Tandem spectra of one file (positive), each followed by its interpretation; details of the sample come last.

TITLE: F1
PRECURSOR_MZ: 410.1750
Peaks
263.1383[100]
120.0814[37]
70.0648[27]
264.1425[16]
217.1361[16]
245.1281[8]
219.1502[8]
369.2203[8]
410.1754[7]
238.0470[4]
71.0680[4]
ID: Ion formula probably C19H28N3O5S+. Retention 187 s.

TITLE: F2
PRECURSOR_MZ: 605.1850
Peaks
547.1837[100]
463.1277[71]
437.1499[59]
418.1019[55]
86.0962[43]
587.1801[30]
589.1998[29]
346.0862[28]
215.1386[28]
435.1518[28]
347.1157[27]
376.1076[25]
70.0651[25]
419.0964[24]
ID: By mass alone: 86.0962 C5H12N+, 70.0651 C4H8N+. Commonly read as 86.0962 (leucine or isoleucine immonium), 70.0651 (proline immonium), though other structures fit. Retention 185 s.

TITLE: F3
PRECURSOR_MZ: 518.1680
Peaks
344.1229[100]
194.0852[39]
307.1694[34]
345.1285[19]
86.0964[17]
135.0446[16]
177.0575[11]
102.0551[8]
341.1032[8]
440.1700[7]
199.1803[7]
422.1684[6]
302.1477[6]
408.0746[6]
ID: By mass alone: 102.0551 C4H8NO2+, 86.0964 C5H12N+. Commonly read as 86.0964 (leucine or isoleucine immonium), though other structures fit. Retention 183 s.

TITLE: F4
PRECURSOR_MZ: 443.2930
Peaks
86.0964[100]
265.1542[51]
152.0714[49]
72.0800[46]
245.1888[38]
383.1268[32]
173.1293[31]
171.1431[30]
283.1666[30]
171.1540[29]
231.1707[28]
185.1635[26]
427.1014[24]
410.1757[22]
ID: By mass alone: 152.0714 C8H10NO2+, 86.0964 C5H12N+. Commonly read as 86.0964 (leucine or isoleucine immonium), though other structures fit. Retention 184 s.

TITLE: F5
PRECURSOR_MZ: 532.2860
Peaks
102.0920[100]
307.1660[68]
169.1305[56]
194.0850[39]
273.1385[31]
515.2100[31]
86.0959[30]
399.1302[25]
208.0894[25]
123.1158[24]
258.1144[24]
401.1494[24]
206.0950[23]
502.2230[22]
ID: By mass alone: 102.0920 C5H12NO+, 86.0959 C5H12N+. Commonly read as 86.0959 (leucine or isoleucine immonium), though other structures fit. Retention 184 s.

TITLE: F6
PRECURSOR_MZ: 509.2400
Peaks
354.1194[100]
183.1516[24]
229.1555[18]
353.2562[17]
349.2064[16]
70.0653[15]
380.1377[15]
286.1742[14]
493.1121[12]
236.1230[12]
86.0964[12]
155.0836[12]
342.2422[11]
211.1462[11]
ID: By mass alone: 86.0964 C5H12N+, 70.0653 C4H8N+. Commonly read as 70.0653 (proline immonium), though other structures fit. Retention 186 s.

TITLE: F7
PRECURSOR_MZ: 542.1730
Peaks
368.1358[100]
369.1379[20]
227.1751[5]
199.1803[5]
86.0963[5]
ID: Candidate ion formulas, none certain: C28H29N3NaO5S+ 0.09. Retention 188 s.

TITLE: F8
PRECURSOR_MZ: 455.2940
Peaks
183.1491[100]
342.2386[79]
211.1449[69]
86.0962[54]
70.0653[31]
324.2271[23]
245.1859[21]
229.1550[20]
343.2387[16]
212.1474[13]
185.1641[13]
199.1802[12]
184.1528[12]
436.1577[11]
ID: Candidate ion formulas, none certain: C24H43N2O4S+ 0.10. By mass alone: 86.0962 C5H12N+, 70.0653 C4H8N+. Commonly read as 86.0962 (leucine or isoleucine immonium), 70.0653 (proline immonium), though other structures fit. Retention 187 s.

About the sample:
Source: Lecanicillium psalliotae
Mass spectrometer: Xevo TQ MS
Strain: H35
Medium: oats
Data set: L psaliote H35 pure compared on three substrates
